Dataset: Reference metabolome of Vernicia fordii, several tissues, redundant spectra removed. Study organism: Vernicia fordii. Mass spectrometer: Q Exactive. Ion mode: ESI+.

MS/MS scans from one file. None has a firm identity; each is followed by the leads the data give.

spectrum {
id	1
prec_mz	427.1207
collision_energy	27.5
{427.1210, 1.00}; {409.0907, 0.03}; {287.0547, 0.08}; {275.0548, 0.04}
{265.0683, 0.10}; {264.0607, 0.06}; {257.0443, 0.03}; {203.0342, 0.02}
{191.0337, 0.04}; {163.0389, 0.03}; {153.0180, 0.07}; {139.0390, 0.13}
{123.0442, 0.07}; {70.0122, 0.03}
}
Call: Probably not a sample metabolite as such: calcium adduct ion, CaC17H27N2O6S+. Confidence 0.56.

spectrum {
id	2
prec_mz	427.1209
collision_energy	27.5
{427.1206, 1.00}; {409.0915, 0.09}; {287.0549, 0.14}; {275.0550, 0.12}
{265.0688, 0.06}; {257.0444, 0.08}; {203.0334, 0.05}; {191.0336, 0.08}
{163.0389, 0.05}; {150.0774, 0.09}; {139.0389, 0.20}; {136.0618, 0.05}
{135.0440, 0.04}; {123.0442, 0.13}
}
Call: Probably not a sample metabolite as such: calcium adduct ion, CaC17H27N2O6S+. Confidence 0.56.

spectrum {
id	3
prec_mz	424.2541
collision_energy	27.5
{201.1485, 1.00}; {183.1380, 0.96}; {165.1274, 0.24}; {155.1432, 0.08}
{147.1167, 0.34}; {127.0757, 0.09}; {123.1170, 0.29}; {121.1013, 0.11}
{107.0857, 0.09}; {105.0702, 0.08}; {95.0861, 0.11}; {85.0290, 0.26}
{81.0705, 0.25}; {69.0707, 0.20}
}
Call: C19H38NO9+; most likely C19H34O9 as [M+NH4]+. No structure assigned. Confidence 0.80.
Peak formulas, by exact mass: 201.1485: C11H21O3+ | 183.1380: C11H19O2+ | 165.1274: C11H17O+ | 155.1432: C10H19O+ | 147.1167: C11H15+ | 127.0757: C7H11O2+ | 123.1170: C9H15+ | 121.1013: C9H13+ | 107.0857: C8H11+ | 105.0702: C8H9+ | 95.0861: C7H11+ | 85.0290: C4H5O2+ | 81.0705: C6H9+ | 69.0707: C5H9+

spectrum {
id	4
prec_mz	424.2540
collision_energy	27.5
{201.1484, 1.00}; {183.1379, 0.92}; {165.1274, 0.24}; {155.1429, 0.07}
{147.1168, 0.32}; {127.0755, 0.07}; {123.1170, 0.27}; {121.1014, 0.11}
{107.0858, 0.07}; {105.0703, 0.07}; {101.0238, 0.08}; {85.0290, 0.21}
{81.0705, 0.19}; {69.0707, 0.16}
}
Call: C19H38NO9+; most likely C19H34O9 as [M+NH4]+. No structure assigned. Confidence 0.80.
Peak formulas, by exact mass: 201.1484: C11H21O3+ | 183.1379: C11H19O2+ | 165.1274: C11H17O+ | 155.1429: C10H19O+ | 147.1168: C11H15+ | 127.0755: C7H11O2+ | 123.1170: C9H15+ | 121.1014: C9H13+ | 107.0858: C8H11+ | 105.0703: C8H9+ | 101.0238: C4H5O3+ | 85.0290: C4H5O2+ | 81.0705: C6H9+ | 69.0707: C5H9+

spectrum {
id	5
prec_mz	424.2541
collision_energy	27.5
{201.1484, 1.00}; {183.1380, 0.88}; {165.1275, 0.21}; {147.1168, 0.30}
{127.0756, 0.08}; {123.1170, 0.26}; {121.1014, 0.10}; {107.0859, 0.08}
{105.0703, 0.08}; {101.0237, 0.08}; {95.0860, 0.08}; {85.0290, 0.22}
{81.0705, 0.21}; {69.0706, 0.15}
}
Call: C19H38NO9+; most likely C19H34O9 as [M+NH4]+. No structure assigned. Confidence 0.80.
Peak formulas, by exact mass: 201.1484: C11H21O3+ | 183.1380: C11H19O2+ | 165.1275: C11H17O+ | 147.1168: C11H15+ | 127.0756: C7H11O2+ | 123.1170: C9H15+ | 121.1014: C9H13+ | 107.0859: C8H11+ | 105.0703: C8H9+ | 101.0237: C4H5O3+ | 95.0860: C7H11+ | 85.0290: C4H5O2+ | 81.0705: C6H9+ | 69.0706: C5H9+

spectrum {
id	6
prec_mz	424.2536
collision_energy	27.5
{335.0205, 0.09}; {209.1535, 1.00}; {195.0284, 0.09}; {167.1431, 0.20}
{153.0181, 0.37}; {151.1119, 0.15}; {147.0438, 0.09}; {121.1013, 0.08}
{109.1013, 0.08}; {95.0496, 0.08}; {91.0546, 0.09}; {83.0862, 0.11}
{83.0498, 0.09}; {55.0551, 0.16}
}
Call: Tentative composition C19H38NO9+. Confidence 0.62.
Peak formulas, by exact mass: 209.1535: C13H21O2+ | 195.0284: C9H7O5+ | 167.1431: C11H19O+ | 153.0181: C7H5O4+ | 151.1119: C10H15O+ | 147.0438: C9H7O2+ | 121.1013: C9H13+ | 109.1013: C8H13+ | 95.0496: C6H7O+ | 91.0546: C7H7+ | 83.0862: C6H11+ | 83.0498: C5H7O+ | 55.0551: C4H7+

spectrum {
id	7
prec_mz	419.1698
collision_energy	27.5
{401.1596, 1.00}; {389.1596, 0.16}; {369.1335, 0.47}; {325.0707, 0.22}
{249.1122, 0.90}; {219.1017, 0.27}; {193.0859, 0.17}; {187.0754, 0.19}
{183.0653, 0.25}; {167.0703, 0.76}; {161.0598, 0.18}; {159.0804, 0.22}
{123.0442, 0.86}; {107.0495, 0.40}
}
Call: Likely syringaresinol, COc1cc(C2OCC3C(c4cc(OC)c(O)c(OC)c4)OCC23)cc(OC)c1O or a close isomer (C22H26O8, [M+H]+). Confidence 0.75.
Peak formulas, by exact mass: 401.1596: C22H25O7+ loss of H2O | 389.1596: C21H25O7+ loss of CH2O | 369.1335: C21H21O6+ loss of CH6O2 | 249.1122: C14H17O4+ | 219.1017: C13H15O3+ | 193.0859: C11H13O3+ | 187.0754: C12H11O2+ | 183.0653: C9H11O4+ | 167.0703: C9H11O3+ | 161.0598: C10H9O2+ | 159.0804: C11H11O+ | 123.0442: C7H7O2+ | 107.0495: C7H7O+
Possible structures (probability): syringaresinol, COc1cc(C2OCC3C(c4cc(OC)c(O)c(OC)c4)OCC23)cc(OC)c1O as [M+H]+: 48% | COc1cc2c(c(OC)c1O)OCC1Cc3cc(OC)c(O)c(OC)c3C2C1CO as [M+H]+: 4% | COc1cc(C2OC(c3cc(OC)c(O)c(OC)c3)C(CO)C2CO)cc(OC)c1O as [M+H-H2O]+: 4% | something else: 44%

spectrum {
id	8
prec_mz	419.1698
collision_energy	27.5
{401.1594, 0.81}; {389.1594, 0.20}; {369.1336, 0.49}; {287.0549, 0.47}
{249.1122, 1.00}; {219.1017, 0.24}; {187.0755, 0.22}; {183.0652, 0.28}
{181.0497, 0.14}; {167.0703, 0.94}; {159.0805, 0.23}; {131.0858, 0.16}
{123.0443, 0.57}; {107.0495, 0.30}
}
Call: Likely syringaresinol, COc1cc(C2OCC3C(c4cc(OC)c(O)c(OC)c4)OCC23)cc(OC)c1O or a close isomer (C22H26O8, [M+H]+). Confidence 0.75.
Peak formulas, by exact mass: 401.1594: C22H25O7+ loss of H2O | 389.1594: C21H25O7+ loss of CH2O | 369.1336: C21H21O6+ loss of CH6O2 | 287.0549: C15H11O6+ | 249.1122: C14H17O4+ | 219.1017: C13H15O3+ | 187.0755: C12H11O2+ | 183.0652: C9H11O4+ | 181.0497: C9H9O4+ | 167.0703: C9H11O3+ | 159.0805: C11H11O+ | 131.0858: C10H11+ | 123.0443: C7H7O2+ | 107.0495: C7H7O+
Possible structures (probability): syringaresinol, COc1cc(C2OCC3C(c4cc(OC)c(O)c(OC)c4)OCC23)cc(OC)c1O as [M+H]+: 48% | COc1cc2c(c(OC)c1O)OCC1Cc3cc(OC)c(O)c(OC)c3C2C1CO as [M+H]+: 4% | COc1cc(C2OC(c3cc(OC)c(O)c(OC)c3)C(CO)C2CO)cc(OC)c1O as [M+H-H2O]+: 4% | something else: 44%

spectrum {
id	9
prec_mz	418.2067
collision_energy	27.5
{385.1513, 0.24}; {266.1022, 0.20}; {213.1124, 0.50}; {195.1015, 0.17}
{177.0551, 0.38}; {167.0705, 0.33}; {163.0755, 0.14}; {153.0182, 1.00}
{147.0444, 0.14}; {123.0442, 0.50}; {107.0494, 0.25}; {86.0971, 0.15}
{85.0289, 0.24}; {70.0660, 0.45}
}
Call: Tentative composition C19H32NO9+. Confidence 0.55.
Peak formulas, by exact mass: 213.1124: C11H17O4+ | 195.1015: C11H15O3+ | 177.0551: C10H9O3+ | 167.0705: C9H11O3+ | 163.0755: C10H11O2+ | 153.0182: C7H5O4+ | 147.0444: C9H7O2+ | 123.0442: C7H7O2+ | 107.0494: C7H7O+ | 86.0971: C5H12N+ | 85.0289: C4H5O2+ | 70.0660: C4H8N+

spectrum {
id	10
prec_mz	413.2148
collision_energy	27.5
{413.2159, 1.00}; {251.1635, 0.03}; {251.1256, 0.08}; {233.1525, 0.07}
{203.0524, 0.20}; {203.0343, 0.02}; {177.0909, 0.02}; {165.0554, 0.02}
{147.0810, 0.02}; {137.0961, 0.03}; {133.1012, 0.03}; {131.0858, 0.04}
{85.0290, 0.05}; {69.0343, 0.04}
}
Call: Tentative composition C19H34NaO8+. Confidence 0.55.
Peak formulas, by exact mass: 413.2159: precursor | 251.1635: C15H23O3+ | 251.1256: C12H20NaO4+ | 203.0524: C6H12NaO6+ | 177.0909: C11H13O2+ | 165.0554: C9H9O3+ | 147.0810: C10H11O+ | 137.0961: C9H13O+ | 133.1012: C10H13+ | 131.0858: C10H11+ | 85.0290: C4H5O2+ | 69.0343: C4H5O+

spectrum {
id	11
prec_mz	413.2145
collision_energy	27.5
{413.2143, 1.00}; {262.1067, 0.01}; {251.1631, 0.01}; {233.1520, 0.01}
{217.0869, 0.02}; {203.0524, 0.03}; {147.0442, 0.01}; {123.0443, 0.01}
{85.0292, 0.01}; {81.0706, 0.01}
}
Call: Tentative composition C19H34NaO8+. Confidence 0.84.
Peak formulas, by exact mass: 413.2143: precursor | 233.1520: C13H22NaO2+ | 217.0869: C13H13O3+ | 203.0524: C6H12NaO6+ | 147.0442: C9H7O2+ | 123.0443: C7H7O2+ | 85.0292: C4H5O2+ | 81.0706: C6H9+

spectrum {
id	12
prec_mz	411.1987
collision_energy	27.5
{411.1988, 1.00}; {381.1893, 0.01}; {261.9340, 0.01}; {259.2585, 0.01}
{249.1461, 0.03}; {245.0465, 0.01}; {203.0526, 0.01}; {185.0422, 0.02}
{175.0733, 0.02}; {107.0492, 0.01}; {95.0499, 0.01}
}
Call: Tentative composition C19H32NaO8+. Confidence 0.86.
Peak formulas, by exact mass: 411.1988: precursor | 381.1893: C18H30NaO7+ loss of CH2O | 249.1461: C13H22NaO3+ | 203.0526: C6H12NaO6+ | 185.0422: C6H10NaO5+ | 175.0733: C9H12NaO2+ | 107.0492: C7H7O+ | 95.0499: C6H7O+

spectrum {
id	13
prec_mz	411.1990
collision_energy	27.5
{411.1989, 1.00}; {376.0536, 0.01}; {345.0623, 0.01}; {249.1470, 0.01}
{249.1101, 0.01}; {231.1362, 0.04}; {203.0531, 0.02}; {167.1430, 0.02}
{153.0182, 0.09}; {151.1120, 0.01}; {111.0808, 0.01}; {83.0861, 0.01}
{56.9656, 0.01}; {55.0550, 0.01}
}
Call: Tentative composition C19H32NaO8+. Confidence 0.80.
Peak formulas, by exact mass: 411.1989: precursor | 249.1470: C13H22NaO3+ | 249.1101: C12H18NaO4+ | 231.1362: C13H20NaO2+ | 203.0531: C6H12NaO6+ | 167.1430: C11H19O+ | 153.0182: C7H5O4+ | 151.1120: C10H15O+ | 111.0808: C7H11O+ | 83.0861: C6H11+ | 55.0550: C4H7+

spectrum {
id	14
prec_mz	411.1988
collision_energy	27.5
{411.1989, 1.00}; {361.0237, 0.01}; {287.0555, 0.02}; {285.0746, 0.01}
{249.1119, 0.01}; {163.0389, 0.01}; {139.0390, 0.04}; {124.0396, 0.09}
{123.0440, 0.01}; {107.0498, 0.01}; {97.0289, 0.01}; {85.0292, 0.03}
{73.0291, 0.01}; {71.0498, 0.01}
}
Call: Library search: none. No formula scored well. By mass alone: 139.0390 C7H7O3+, 124.0396 C6H6NO2+, 123.0440 C7H7O2+, 107.0498 C7H7O+, 97.0289 C5H5O2+, 71.0498 C4H7O+.

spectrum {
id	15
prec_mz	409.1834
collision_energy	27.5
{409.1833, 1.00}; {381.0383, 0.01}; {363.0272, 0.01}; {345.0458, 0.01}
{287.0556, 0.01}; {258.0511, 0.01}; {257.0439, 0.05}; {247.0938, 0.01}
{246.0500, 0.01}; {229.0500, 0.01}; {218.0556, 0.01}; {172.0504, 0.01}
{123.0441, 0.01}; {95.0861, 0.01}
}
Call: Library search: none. No formula scored well. By mass alone: 123.0441 C7H7O2+, 95.0861 C7H11+.

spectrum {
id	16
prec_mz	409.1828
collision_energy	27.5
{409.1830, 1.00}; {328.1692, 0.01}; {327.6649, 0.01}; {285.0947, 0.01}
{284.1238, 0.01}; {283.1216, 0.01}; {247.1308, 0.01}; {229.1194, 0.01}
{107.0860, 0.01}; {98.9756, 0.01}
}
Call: Tentative composition C19H30NaO8+. Confidence 0.80.
Peak formulas, by exact mass: 409.1830: precursor | 285.0947: C11H18NaO7+ | 247.1308: C13H20NaO3+ | 229.1194: C13H18NaO2+ | 107.0860: C8H11+

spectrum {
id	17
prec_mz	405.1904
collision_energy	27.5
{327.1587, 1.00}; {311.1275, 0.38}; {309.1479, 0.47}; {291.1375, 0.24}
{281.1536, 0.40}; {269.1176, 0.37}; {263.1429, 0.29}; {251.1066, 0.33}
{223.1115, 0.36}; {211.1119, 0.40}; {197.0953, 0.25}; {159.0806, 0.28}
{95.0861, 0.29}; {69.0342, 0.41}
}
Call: C22H29O7+; most likely C22H28O7 as [M+H]+. No structure assigned. Confidence 0.82.
Peak formulas, by exact mass: 327.1587: C20H23O4+ loss of C2H6O3 | 311.1275: C19H19O4+ loss of C3H10O3 | 309.1479: C20H21O3+ loss of C2H8O4 | 291.1375: C20H19O2+ | 281.1536: C19H21O2+ | 269.1176: C17H17O3+ | 263.1429: C19H19O+ | 223.1115: C16H15O+ | 211.1119: C15H15O+ | 197.0953: C14H13O+ | 159.0806: C11H11O+ | 95.0861: C7H11+ | 69.0342: C4H5O+
Possible structures for C22H28O7 [M+H]+ (probability): CC(=O)OC12C(=O)C(C)C3(O)C(C=C(CO)CC4(O)C(=O)C(C)=CC43)C1C2(C)C: 10% | something else: 90%

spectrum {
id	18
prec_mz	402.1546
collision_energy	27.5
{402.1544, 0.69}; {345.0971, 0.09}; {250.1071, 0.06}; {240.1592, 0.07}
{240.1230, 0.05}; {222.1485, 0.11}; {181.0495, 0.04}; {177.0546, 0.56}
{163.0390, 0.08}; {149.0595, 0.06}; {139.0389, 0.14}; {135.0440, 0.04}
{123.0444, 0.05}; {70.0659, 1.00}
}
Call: Tentative composition C21H24NO7+. Confidence 0.65.
Peak formulas, by exact mass: 402.1544: precursor | 345.0971: C18H17O7+ loss of C3H7N | 250.1071: C13H16NO4+ | 240.1230: C12H18NO4+ | 222.1485: C13H20NO2+ | 181.0495: C9H9O4+ | 177.0546: C10H9O3+ | 163.0390: C9H7O3+ | 149.0595: C9H9O2+ | 139.0389: C7H7O3+ | 135.0440: C8H7O2+ | 123.0444: C7H7O2+ | 70.0659: C4H8N+
Possible structures for C21H23NO7 [M+H]+ (probability): Oc1cc(C2Oc3c(c(O)cc(O)c3C3CCN3C3CC3)CC2O)cc(O)c1O (in silico): 11% | something else: 89%

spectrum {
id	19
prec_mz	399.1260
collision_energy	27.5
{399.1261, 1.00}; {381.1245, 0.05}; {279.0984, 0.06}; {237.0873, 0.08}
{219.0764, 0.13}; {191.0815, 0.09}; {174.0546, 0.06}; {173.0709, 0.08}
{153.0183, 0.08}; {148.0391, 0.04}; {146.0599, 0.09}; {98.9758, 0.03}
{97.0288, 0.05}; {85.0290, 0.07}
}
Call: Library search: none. No formula scored well. By mass alone: 97.0288 C5H5O2+, 85.0290 C4H5O2+.

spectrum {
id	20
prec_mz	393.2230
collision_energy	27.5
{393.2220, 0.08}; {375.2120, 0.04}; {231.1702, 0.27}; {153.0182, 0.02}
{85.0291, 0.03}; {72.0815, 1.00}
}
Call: C17H33N2O8+; most likely C17H32N2O8 as [M+H]+. No structure assigned. Class: Carboxylic acids and derivatives. Confidence 0.73.
Peak formulas, by exact mass: 393.2220: precursor | 375.2120: C17H31N2O7+ loss of H2O | 231.1702: C11H23N2O3+ | 72.0815: C4H10N+
Possible structures for C17H32N2O8 [M+H]+ (probability): CC(C)CC(NC(=O)C(NC1(CO)OC(CO)C(O)C1O)C(C)C)C(=O)O: 18% | CCC(C)C(NC(=O)C(NC1(CO)OCC(O)C(O)C1O)C(C)C)C(=O)O: 3% | CCC(C)C(NC(=O)C(NC1(CO)OC(CO)C(O)C1O)C(C)C)C(=O)O (in silico): 3% | something else: 76%

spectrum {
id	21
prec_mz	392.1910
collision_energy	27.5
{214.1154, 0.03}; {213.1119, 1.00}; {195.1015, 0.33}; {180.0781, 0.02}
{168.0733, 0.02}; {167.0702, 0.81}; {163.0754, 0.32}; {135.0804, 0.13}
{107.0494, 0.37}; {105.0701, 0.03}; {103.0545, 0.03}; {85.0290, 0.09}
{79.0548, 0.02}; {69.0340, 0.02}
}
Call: Tentatively Dihydrosyringin, COc1cc(CCCO)cc(OC)c1OC1OC(CO)C(O)C(O)C1O or a related isomer (C17H26O9, [M+NH4]+). Class: Organooxygen compounds. Confidence 0.60.
Peak formulas, by exact mass: 213.1119: C11H17O4+ | 195.1015: C11H15O3+ | 167.0702: C9H11O3+ | 163.0754: C10H11O2+ | 135.0804: C9H11O+ | 107.0494: C7H7O+ | 85.0290: C4H5O2+
Possible structures for C17H26O9 [M+NH4]+ (probability): Dihydrosyringin, COc1cc(CCCO)cc(OC)c1OC1OC(CO)C(O)C(O)C1O: 60% | something else: 40%

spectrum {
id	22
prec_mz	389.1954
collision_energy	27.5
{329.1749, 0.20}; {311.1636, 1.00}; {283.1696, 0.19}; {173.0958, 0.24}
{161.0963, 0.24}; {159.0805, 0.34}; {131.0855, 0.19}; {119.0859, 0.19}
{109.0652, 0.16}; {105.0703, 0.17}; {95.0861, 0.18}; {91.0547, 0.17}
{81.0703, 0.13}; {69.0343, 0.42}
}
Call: Tentative composition C22H29O6+. Confidence 0.86.
Peak formulas, by exact mass: 329.1749: C20H25O4+ loss of C2H4O2 | 311.1636: C20H23O3+ loss of C2H6O3 | 283.1696: C19H23O2+ | 173.0958: C12H13O+ | 161.0963: C11H13O+ | 159.0805: C11H11O+ | 131.0855: C10H11+ | 119.0859: C9H11+ | 109.0652: C7H9O+ | 105.0703: C8H9+ | 95.0861: C7H11+ | 91.0547: C7H7+ | 81.0703: C6H9+ | 69.0343: C4H5O+

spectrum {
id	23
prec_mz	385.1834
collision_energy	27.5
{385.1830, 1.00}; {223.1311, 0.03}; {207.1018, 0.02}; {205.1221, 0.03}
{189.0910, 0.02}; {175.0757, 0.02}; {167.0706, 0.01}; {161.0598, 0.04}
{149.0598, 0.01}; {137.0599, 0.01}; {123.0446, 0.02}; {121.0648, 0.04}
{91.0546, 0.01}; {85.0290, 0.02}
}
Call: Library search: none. No formula scored well. Precursor loses C6H10O5 to 223.1311. By mass alone: 167.0706 C9H11O3+, 137.0599 C8H9O2+, 123.0446 C7H7O2+, 121.0648 C8H9O+, 91.0546 C7H7+, 85.0290 C4H5O2+. Commonly read as 91.0546 (benzyl or tropylium), though other structures fit.

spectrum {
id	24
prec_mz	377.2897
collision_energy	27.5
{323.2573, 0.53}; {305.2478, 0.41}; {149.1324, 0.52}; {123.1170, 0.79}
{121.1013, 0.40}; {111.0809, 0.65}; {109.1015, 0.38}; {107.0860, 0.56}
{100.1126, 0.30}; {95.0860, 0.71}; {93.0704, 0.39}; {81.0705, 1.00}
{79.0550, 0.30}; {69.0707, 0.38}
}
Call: C20H41O6+; most likely C20H40O6 as [M+H]+. No structure assigned. Confidence 0.89.
Peak formulas, by exact mass: 323.2573: C20H35O3+ loss of 3 H2O | 305.2478: C20H33O2+ loss of H8O4 | 149.1324: C11H17+ | 123.1170: C9H15+ | 121.1013: C9H13+ | 111.0809: C7H11O+ | 109.1015: C8H13+ | 107.0860: C8H11+ | 95.0860: C7H11+ | 93.0704: C7H9+ | 81.0705: C6H9+ | 79.0550: C6H7+ | 69.0707: C5H9+

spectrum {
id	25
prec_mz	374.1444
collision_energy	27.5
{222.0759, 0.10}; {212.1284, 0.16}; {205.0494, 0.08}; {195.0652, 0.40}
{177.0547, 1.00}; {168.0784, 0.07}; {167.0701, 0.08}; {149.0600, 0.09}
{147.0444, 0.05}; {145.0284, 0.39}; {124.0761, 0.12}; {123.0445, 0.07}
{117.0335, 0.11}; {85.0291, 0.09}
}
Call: Tentatively COc1cc(C=CC(=O)O)ccc1OC1OC(CO)C(O)C(O)C1O or a related isomer (C16H20O9, [M+NH4]+). Class: Organooxygen compounds. Confidence 0.58.
Peak formulas, by exact mass: 222.0759: C11H12NO4+ | 212.1284: C11H18NO3+ | 205.0494: C11H9O4+ | 195.0652: C10H11O4+ | 177.0547: C10H9O3+ | 167.0701: C9H11O3+ | 149.0600: C9H9O2+ | 147.0444: C9H7O2+ | 145.0284: C9H5O2+ | 123.0445: C7H7O2+ | 117.0335: C8H5O+ | 85.0291: C4H5O2+
Possible structures for C16H20O9 [M+NH4]+ (probability): COc1cc(C=CC(=O)O)ccc1OC1OC(CO)C(O)C(O)C1O: 58% | Feruloyl Hexoside, COc1cc(C=CC(=O)OC2OC(CO)C(O)C(O)C2O)ccc1O: 12% | something else: 30%

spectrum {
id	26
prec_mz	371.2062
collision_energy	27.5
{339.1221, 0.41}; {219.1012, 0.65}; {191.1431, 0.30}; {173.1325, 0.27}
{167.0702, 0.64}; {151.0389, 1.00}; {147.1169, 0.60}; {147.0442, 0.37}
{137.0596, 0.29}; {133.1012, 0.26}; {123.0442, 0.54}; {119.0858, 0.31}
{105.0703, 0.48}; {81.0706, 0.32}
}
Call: Tentative composition C19H31O7+. Confidence 0.53.
Peak formulas, by exact mass: 191.1431: C13H19O+ | 173.1325: C13H17+ | 167.0702: C9H11O3+ | 151.0389: C8H7O3+ | 147.1169: C11H15+ | 147.0442: C9H7O2+ | 137.0596: C8H9O2+ | 133.1012: C10H13+ | 123.0442: C7H7O2+ | 119.0858: C9H11+ | 105.0703: C8H9+ | 81.0706: C6H9+

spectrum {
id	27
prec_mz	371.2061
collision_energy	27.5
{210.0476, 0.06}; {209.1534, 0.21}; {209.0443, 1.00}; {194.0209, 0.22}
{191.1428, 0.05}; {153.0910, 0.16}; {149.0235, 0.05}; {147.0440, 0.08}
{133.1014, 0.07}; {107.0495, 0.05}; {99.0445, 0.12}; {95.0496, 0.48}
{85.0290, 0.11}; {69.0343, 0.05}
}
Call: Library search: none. Tentative formulas, best first: C19H31O7+ (score 0.53, explains 75%). Assuming C19H31O7+: fragments: 209.1534 C13H21O2+, 191.1428 C13H19O+, 153.0910 C9H13O2+, 149.0235 C8H5O3+, 147.0440 C9H7O2+, 133.1014 C10H13+, 107.0495 C7H7O+, 99.0445 C5H7O2+, 95.0496 C6H7O+, 85.0290 C4H5O2+, 69.0343 C4H5O+. Precursor loses C6H10O5 to 209.1534.

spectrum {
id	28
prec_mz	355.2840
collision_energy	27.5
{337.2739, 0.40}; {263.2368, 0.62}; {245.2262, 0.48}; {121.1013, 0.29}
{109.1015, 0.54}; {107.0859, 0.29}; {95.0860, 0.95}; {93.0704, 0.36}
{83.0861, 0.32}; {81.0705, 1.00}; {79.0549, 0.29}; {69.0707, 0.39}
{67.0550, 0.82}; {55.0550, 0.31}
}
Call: C21H39O4+; most likely C21H38O4 as [M+H]+. No structure assigned. Confidence 0.97.
Peak formulas, by exact mass: 337.2739: C21H37O3+ loss of H2O | 263.2368: C18H31O+ loss of C3H8O3 | 245.2262: C18H29+ | 121.1013: C9H13+ | 109.1015: C8H13+ | 107.0859: C8H11+ | 95.0860: C7H11+ | 93.0704: C7H9+ | 83.0861: C6H11+ | 81.0705: C6H9+ | 79.0549: C6H7+ | 69.0707: C5H9+ | 67.0550: C5H7+ | 55.0550: C4H7+

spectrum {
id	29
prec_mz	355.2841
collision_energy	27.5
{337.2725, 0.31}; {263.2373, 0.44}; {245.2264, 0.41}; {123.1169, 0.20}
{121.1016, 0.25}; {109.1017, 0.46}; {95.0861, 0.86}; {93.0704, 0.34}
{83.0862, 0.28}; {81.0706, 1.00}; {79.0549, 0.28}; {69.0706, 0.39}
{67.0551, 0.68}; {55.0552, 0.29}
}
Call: C21H39O4+; most likely C21H38O4 as [M+H]+. No structure assigned. Confidence 0.97.
Peak formulas, by exact mass: 263.2373: C18H31O+ loss of C3H8O3 | 245.2264: C18H29+ | 123.1169: C9H15+ | 121.1016: C9H13+ | 109.1017: C8H13+ | 95.0861: C7H11+ | 93.0704: C7H9+ | 83.0862: C6H11+ | 81.0706: C6H9+ | 79.0549: C6H7+ | 69.0706: C5H9+ | 67.0551: C5H7+ | 55.0552: C4H7+
